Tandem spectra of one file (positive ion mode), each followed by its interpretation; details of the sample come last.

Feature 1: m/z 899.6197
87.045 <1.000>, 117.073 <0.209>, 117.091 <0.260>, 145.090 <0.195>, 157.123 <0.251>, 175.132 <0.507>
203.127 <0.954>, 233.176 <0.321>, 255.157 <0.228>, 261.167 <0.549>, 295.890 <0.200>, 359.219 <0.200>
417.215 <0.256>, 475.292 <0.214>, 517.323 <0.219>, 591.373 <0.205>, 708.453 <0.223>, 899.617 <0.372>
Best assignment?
Fragments with one fitting formula: 157.123 C9H17O2+, 87.045 C4H7O2+. RT 550 s.

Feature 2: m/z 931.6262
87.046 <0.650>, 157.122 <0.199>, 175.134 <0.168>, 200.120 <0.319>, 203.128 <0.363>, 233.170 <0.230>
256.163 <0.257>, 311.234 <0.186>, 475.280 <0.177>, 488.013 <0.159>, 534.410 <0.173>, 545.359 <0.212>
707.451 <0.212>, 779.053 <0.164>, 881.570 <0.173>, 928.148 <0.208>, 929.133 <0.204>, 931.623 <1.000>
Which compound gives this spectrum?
Best ion formula, uncertain: C52H87N2O12+. Estimated probability 0.56. RT 557 s.
Peak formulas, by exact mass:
  157.122 C9H17O2+
  175.134 C9H19O3+
  200.120 C14H16O+•
  203.128 C10H19O4+
  311.234 C17H31N2O3+
  475.280 C26H39N2O6+
  545.359 C31H49N2O6+
  707.451 C38H63N2O10+
  881.570 C51H79NO11+•
  931.623 precursor

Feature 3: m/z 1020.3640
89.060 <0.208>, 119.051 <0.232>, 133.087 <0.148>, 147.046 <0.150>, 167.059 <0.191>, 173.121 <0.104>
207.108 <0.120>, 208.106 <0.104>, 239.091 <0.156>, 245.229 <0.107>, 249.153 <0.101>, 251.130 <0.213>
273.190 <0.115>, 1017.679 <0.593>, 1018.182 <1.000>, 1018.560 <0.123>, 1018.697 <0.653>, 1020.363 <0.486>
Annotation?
Fragments with one fitting formula: 89.060 C4H9O2+. Commonly read as 89.060 (polyethylene glycol unit), though other structures fit. RT 584 s.

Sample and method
Source: Homo sapiens
MS platform: maXis
Method: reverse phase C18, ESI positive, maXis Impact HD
Material: axilla skin swab
Treatment: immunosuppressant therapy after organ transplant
Time: lab visit
Extract: methanol 100%
Clinical group: transplant recipients, chronic illness
Side: Left
Study: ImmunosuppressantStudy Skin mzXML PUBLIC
